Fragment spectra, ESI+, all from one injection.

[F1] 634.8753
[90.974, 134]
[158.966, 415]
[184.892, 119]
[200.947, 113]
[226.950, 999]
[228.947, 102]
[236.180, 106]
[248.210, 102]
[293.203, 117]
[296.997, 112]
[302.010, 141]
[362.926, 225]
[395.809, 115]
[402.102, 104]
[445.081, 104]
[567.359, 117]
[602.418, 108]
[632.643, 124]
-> Likely inorganic or metal-containing ion. This scan alone may not settle the call. It comes off at 790 s.

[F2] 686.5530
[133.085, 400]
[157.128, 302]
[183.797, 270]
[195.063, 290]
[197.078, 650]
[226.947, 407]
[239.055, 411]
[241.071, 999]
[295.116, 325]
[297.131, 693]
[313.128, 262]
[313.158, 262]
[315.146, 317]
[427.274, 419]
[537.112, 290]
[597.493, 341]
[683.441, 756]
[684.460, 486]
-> Best ion formula, uncertain: C39H76NO8+. This scan alone may not settle the call. It comes off at 745 s.

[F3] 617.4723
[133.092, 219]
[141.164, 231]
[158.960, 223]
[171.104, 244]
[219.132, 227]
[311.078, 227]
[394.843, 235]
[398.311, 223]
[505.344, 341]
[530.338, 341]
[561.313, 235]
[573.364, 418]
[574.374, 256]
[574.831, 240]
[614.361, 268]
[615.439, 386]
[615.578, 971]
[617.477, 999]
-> Low-mass fragments fit 141.164 C10H21+. It comes off at 776 s.

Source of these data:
Organism or sample type: Pseudomonas aeruginosa
MS platform: maXis
Preparation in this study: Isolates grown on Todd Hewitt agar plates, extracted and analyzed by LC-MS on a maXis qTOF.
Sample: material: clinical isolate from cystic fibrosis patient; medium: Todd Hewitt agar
Title: CF Strains Todd Hewitt Agar
Tags: Cystic fibrosis, bacterial isolates
